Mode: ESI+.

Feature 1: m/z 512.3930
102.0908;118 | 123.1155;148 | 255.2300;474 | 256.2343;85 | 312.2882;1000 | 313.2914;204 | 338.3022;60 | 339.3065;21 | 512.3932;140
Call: Ion C29H54NO6+, likely [M+H]+ of C29H53NO6; structure open. Estimated probability 0.75. tR 7.3 min.
Annotated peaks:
102.0908 = C5H12NO+
123.1155 = C9H15+
255.2300 = C16H31O2+
312.2882 = C19H38NO2+
512.3932 = C29H54NO6+ precursor
Structure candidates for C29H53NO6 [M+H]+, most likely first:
CCCCCCCCCCCCCC(=O)OCCN1C(C)(C)CC(OC(=O)CCC(=O)O)CC1(C)C (in silico): 0.17
not listed: 0.83

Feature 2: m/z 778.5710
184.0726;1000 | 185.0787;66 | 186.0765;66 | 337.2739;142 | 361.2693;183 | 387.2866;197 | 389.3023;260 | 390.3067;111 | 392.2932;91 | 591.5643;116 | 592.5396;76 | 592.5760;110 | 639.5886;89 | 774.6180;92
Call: Ion formula probably C45H81NO7P+. Likely class: Glycerophospholipids. Estimated probability 0.80. tR 7.4 min.
Annotated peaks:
184.0726 = C5H15NO4P+
337.2739 = C21H37O3+
387.2866 = C25H39O3+
389.3023 = C25H41O3+
392.2932 = C27H38NO+
592.5396 = C34H75NO4P+

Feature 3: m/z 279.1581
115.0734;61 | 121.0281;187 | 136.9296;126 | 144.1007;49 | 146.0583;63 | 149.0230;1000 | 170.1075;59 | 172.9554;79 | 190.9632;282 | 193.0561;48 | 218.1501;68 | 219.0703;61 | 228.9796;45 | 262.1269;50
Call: Ion C16H23O4+, likely [M+H]+ of C16H22O4; structure open. Estimated probability 0.86. tR 7.4 min.
Annotated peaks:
121.0281 = C7H5O2+
149.0230 = C8H5O3+
Structure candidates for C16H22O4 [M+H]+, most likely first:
Dibutyl phthalate, CCCCOC(=O)c1ccccc1C(=O)OCCCC: 0.33
Diisobutyl phthalate, CC(C)COC(=O)c1ccccc1C(=O)OCC(C)C: 0.06
2-Methyl butyl propyl phthalate, CCCOC(=O)c1ccccc1C(=O)OCC(C)CC: 0.04
not listed: 0.57

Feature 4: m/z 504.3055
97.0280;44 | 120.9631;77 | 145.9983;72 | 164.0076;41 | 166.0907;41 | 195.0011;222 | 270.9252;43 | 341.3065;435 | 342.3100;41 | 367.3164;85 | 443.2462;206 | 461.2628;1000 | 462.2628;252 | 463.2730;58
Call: Ion formula C23H48NNaO7P+; adduct and structure open. A better scan would help confirm this. tR 7.4 min.

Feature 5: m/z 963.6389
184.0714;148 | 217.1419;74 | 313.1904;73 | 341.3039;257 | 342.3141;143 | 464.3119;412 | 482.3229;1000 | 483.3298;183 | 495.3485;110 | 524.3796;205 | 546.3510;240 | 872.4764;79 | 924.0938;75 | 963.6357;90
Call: Ion formula probably C46H97N2O14P2+. A better scan would help confirm this. Estimated probability 0.72. tR 7.4 min.
Annotated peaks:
217.1419 = C11H21O4+
341.3039 = C21H41O3+
342.3141 = C24H40N+
464.3119 = C23H47NO6P+
963.6357 = C46H97N2O14P2+ precursor

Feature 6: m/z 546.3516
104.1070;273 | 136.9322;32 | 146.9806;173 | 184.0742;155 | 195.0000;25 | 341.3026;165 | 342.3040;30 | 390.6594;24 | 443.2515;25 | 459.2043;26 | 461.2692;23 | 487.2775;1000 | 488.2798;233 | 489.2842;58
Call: Tentatively the lipid LPC 18:0 (C26H54NO7P, [M+Na]+). Estimated probability 0.53. tR 7.4 min.
Annotated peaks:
104.1070 = C5H14NO+
146.9806 = C2H5NaO4P+
184.0742 = C12H10NO+
341.3026 = C21H41O3+
487.2775 = C23H45NaO7P+ loss of C3H9N

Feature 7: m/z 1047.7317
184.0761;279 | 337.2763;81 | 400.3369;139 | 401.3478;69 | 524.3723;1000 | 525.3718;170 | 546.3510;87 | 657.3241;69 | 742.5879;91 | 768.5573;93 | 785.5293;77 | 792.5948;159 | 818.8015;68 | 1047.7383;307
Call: Ion formula C52H109N2O14P2+; adduct and structure open. A better scan would help confirm this. Much of the strong signal is not assigned to this ion. tR 7.5 min.

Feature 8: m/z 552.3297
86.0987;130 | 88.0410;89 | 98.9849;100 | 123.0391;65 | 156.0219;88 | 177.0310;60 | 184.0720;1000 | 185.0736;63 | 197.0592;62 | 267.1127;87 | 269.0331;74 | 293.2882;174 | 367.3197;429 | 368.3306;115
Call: Ion C26H51NO9P+, likely [M+H]+ of C26H50NO9P; structure open. A better scan would help confirm this. Estimated probability 0.73. tR 7.5 min.
Annotated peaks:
177.0310 = C6H10O4P+
184.0720 = C5H15NO4P+
197.0592 = C13H9O2+
267.1127 = C14H20O3P+
367.3197 = C23H43O3+
Structure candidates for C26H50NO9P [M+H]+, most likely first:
CCCCCCCCC=CCCCCCCCC(=O)OCC(COCC)OP(=O)(O)OCC(N)C(=O)O: 0.15
not listed: 0.85

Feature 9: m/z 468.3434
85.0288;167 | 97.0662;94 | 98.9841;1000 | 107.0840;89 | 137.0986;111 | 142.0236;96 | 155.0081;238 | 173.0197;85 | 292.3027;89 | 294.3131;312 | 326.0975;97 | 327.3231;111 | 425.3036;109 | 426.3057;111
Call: Ion formula probably C23H51NO6P+. Estimated probability 0.80. tR 7.6 min.
Annotated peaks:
85.0288 = C4H5O2+
98.9841 = H4O4P+
173.0197 = C3H10O6P+

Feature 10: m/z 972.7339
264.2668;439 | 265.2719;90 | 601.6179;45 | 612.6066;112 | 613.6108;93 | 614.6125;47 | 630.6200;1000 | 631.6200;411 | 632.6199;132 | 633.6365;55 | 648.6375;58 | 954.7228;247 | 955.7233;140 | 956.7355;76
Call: Ion formula C54H102NO13+; adduct and structure open. A better scan would help confirm this. tR 7.6 min.

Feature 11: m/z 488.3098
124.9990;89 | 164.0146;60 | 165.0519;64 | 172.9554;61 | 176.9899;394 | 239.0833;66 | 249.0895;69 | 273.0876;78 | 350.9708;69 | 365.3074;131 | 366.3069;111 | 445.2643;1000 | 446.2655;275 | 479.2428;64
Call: Ion formula C23H48NNaO6P+; adduct and structure open. Much of the strong signal is not assigned to this ion. tR 7.6 min.

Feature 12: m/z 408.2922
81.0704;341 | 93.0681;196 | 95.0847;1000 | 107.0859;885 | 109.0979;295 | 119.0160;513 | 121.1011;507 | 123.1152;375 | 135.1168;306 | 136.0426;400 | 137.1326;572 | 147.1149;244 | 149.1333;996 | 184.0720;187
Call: Low-mass fragments fit 137.1326 C10H17+, 135.1168 C10H15+, 121.1011 C9H13+, 95.0847 C7H11+. tR 7.6 min.

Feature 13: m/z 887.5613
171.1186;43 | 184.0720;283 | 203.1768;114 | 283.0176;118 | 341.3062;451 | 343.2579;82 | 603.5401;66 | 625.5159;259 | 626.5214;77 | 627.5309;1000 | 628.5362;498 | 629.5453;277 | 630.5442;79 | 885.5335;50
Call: Ion formula probably C47H84O13P+. A better scan would help confirm this. Estimated probability 0.73. tR 7.7 min.
Annotated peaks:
184.0720 = C9H12O4+•
627.5309 = C41H71O4+

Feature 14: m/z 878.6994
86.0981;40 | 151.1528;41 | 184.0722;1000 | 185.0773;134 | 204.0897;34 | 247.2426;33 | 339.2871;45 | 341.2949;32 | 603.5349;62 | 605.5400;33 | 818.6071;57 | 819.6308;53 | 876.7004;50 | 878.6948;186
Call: Likely the lipid PC O-44:5 (C52H96NO7P, [M+H]+). A better scan would help confirm this. Estimated probability 0.80. tR 7.7 min.
Annotated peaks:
184.0722 = C5H15NO4P+
339.2871 = C21H39O3+
603.5349 = C39H71O4+
878.6948 = C52H97NO7P+ precursor

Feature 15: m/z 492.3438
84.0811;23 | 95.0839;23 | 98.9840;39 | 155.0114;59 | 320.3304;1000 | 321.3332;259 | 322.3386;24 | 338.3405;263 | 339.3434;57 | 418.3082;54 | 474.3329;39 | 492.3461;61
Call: Likely the lipid LPE O-20:2 (C25H50NO6P, [M+H]+). Estimated probability 0.88. tR 7.7 min.
Annotated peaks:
320.3304 = C22H42N+
338.3405 = C22H44NO+
418.3082 = C22H45NO4P+ loss of C3H6O2
492.3461 = C25H51NO6P+ precursor

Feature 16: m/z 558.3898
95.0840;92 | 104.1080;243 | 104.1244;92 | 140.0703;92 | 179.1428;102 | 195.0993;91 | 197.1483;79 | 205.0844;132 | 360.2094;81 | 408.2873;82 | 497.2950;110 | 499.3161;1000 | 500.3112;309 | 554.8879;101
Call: Ion C28H58NNaO6P+, likely [M+Na]+ of C28H58NO6P; structure open. A better scan would help confirm this. Estimated probability 0.74. tR 7.8 min.
Annotated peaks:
140.0703 = C7H10NO2+
179.1428 = C12H19O+
195.0993 = C9H16NaO3+
205.0844 = C12H13O3+
499.3161 = C25H49NaO6P+ loss of C3H9N
500.3112 = C24H48NNaO6P+ loss of C4H10

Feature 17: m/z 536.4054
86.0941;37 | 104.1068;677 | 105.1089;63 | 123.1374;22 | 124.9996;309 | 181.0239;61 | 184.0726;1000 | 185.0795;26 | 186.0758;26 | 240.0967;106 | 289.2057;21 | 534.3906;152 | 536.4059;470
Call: Tentatively the lipid LPC O-20:1 (C28H58NO6P, [M+H]+). Estimated probability 0.54. tR 7.8 min.
Annotated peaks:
104.1068 = C5H14NO+
124.9996 = C2H6O4P+
184.0726 = C5H15NO4P+
536.4059 = C28H59NO6P+ precursor

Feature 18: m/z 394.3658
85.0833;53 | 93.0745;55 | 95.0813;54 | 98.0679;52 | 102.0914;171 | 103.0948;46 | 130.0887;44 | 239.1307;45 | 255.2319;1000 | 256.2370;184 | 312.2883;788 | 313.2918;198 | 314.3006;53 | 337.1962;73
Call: Ion formula probably C25H48NO2+. A better scan would help confirm this. Estimated probability 0.79. tR 7.8 min.
Annotated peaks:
102.0914 = C5H12NO+
255.2319 = C16H31O2+
312.2883 = C19H38NO2+ loss of C6H10

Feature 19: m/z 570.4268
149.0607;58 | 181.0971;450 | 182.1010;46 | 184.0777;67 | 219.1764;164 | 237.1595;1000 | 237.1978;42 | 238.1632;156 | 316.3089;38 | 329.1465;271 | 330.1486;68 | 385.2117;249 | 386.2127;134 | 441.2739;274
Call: Ion formula probably C34H56N3O4+. This ion alone may not settle the call. Estimated probability 0.73. tR 7.9 min.
Annotated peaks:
181.0971 = C9H13N2O2+
237.1595 = C13H21N2O2+
385.2117 = C22H29N2O4+
441.2739 = C26H37N2O4+

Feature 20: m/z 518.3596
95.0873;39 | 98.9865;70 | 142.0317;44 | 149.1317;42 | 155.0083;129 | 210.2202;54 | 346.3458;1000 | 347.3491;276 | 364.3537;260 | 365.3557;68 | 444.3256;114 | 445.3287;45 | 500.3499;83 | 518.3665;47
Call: Tentatively the lipid LPE O-22:3 (C27H52NO6P, [M+H]+). A better scan would help confirm this. Estimated probability 0.69. tR 7.9 min.
Annotated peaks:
149.1317 = C11H17+
210.2202 = C14H28N+
346.3458 = C24H44N+
500.3499 = C27H51NO5P+ loss of H2O

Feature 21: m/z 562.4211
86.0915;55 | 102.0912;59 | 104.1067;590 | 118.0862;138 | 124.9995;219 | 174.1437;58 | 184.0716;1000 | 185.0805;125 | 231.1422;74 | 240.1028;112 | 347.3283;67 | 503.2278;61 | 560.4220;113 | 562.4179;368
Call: Ion C30H61NO6P+, likely [M+H]+ of C30H60NO6P; structure open. tR 8.0 min.

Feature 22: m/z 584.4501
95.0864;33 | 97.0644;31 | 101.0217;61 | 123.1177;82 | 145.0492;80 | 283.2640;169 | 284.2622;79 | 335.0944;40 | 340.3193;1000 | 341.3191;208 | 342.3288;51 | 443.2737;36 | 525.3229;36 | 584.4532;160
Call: Ion formula probably C33H62NO7+. A better scan would help confirm this. Estimated probability 0.75. tR 8.0 min.
Annotated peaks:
145.0492 = C6H9O4+
340.3193 = C21H42NO2+
584.4532 = C33H62NO7+ precursor

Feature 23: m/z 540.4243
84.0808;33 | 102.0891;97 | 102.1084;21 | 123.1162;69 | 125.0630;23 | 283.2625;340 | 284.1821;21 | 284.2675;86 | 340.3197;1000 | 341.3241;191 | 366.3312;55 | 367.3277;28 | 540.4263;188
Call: Ion C31H58NO6+, likely [M+H]+ of C31H57NO6; structure open. Estimated probability 0.79. tR 8.1 min.
Annotated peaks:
123.1162 = C9H15+
283.2625 = C18H35O2+
340.3197 = C21H42NO2+
540.4263 = C31H58NO6+ precursor
Structure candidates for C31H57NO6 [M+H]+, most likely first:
CCCCCCCCCCCCCCCC(=O)OCCN1C(C)(C)CC(OC(=O)CCC(=O)O)CC1(C)C (in silico): 0.23
not listed: 0.77

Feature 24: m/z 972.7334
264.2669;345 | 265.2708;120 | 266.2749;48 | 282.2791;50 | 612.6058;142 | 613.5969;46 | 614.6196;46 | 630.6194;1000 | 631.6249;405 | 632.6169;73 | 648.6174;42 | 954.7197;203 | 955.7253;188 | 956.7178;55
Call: Ion formula C54H102NO13+; adduct and structure open. Likely class: Sphingolipids. Estimated probability 0.99. tR 8.1 min.
Annotated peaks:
264.2669 = C18H34N+
282.2791 = C18H36NO+
612.6058 = C42H78NO+
614.6196 = C42H80NO+
954.7197 = C54H100NO12+ loss of H2O
955.7253 = C54H101NO12+•

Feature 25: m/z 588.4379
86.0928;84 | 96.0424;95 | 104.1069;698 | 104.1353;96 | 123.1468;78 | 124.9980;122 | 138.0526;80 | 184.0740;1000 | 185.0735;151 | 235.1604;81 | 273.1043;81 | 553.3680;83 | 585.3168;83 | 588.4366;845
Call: Ion formula probably C32H63NO6P+. tR 8.1 min.

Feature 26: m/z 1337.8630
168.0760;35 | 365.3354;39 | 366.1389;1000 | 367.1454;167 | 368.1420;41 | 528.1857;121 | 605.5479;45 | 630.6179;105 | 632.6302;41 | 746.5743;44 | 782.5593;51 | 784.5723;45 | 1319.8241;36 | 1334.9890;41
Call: Ion C68H125N2O23+, likely [M+H]+ of C68H124N2O23; structure open. Likely class: Sphingolipids. Estimated probability 0.74. tR 8.2 min.
Annotated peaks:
366.1389 = C14H24NO10+
Structure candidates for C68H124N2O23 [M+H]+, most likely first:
Gb4Cer d18:1/24:1, CCCCCCCCC=CCCCCCCCCCCCCCC(=O)NC(COC1OC(CO)C(OC2OC(CO)C(OC3OC(CO)C(O)C(OC4OC(CO)C(O)C(O)C4NC(C)=O)C3O)C(O)C2O)C(O)C1O)C(O)C=CCCCCCCCCCCCCC: 0.15
GA1 d18:1/24:1, CCCCCCCCC=CCCCCCCCCCCCCCC(=O)NC(COC1OC(CO)C(OC2OC(CO)C(OC3OC(CO)C(O)C(OC4OC(CO)C(O)C(O)C4O)C3NC(C)=O)C(O)C2O)C(O)C1O)C(O)C=CCCCCCCCCCCCCC: 0.13
GA1 d20:0/22:2, CCCCCC=CCC=CCCCCCCCCCCCC(=O)NC(COC1OC(CO)C(OC2OC(CO)C(OC3OC(CO)C(O)C(OC4OC(CO)C(O)C(O)C4O)C3NC(C)=O)C(O)C2O)C(O)C1O)C(O)CCCCCCCCCCCCCCCCC: 0.07
iGb4Cer d18:1/24:1, CCCCCCCCC=CCCCCCCCCCCCCCC(=O)NC(COC1OC(CO)C(OC2OC(CO)C(O)C(OC3OC(CO)C(O)C(OC4OC(CO)C(O)C(O)C4NC(C)=O)C3O)C2O)C(O)C1O)C(O)C=CCCCCCCCCCCCCC: 0.06
GA1 d20:1/22:1, CCCCCCCCC=CCCCCCCCCCCCC(=O)NC(COC1OC(CO)C(OC2OC(CO)C(OC3OC(CO)C(O)C(OC4OC(CO)C(O)C(O)C4O)C3NC(C)=O)C(O)C2O)C(O)C1O)C(O)C=CCCCCCCCCCCCCCCC: 0.05
not listed: 0.54

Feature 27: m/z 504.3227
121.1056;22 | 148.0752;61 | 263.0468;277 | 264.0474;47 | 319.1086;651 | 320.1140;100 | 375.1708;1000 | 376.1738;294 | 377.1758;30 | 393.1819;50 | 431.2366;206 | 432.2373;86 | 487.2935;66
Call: Tentatively CC(C)(C)c1cc2c(c(C(C)(C)C)c1)OP(=O)(O)Oc1c(cc(C(C)(C)C)cc1C(C)(C)C)C2 (C29H43O4P, [M+NH4]+). Estimated probability 0.59. tR 8.2 min.
Annotated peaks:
263.0468 = C13H12O4P+
319.1086 = C17H20O4P+
375.1708 = C21H28O4P+
487.2935 = C29H44O4P+ loss of NH3
Structure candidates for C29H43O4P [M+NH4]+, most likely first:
CC(C)(C)c1cc2c(c(C(C)(C)C)c1)OP(=O)(O)Oc1c(cc(C(C)(C)C)cc1C(C)(C)C)C2: 0.59
not listed: 0.41

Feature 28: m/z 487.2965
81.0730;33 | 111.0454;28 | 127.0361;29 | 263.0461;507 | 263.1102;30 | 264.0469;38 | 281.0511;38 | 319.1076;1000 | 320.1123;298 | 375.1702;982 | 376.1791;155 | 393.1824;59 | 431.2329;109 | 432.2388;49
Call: Tentatively CC(C)(C)c1cc2c(c(C(C)(C)C)c1)OP(=O)(O)Oc1c(cc(C(C)(C)C)cc1C(C)(C)C)C2 (C29H43O4P, [M+H]+). Estimated probability 0.57. tR 8.3 min.
Annotated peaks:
263.0461 = C13H12O4P+
319.1076 = C17H20O4P+
375.1702 = C21H28O4P+
376.1791 = C21H29O4P+•
431.2329 = C25H36O4P+ loss of C4H8
Structure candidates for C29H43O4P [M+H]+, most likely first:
CC(C)(C)c1cc2c(c(C(C)(C)C)c1)OP(=O)(O)Oc1c(cc(C(C)(C)C)cc1C(C)(C)C)C2: 0.57
not listed: 0.43

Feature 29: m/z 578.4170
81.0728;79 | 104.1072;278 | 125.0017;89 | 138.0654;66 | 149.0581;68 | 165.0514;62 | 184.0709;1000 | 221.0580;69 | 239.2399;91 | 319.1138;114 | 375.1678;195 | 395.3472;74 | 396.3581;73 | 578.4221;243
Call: Ion formula C30H61NO7P+; adduct and structure open. tR 8.3 min.

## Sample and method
Sample origin: Homo sapiens
Instrument: maXis
Preparation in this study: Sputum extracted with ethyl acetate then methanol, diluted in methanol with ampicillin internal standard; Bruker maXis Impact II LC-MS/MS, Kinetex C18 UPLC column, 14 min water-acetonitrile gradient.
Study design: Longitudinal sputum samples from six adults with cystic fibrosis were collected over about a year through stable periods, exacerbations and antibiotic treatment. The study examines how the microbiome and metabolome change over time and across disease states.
Clinical group: cystic fibrosis
Extract: ethyl acetate and methanol
Method: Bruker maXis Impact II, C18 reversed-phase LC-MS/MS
Material: sputum
Data set: Longitudinal CF Sputum Samples
Tags: Cystic Fibrosis
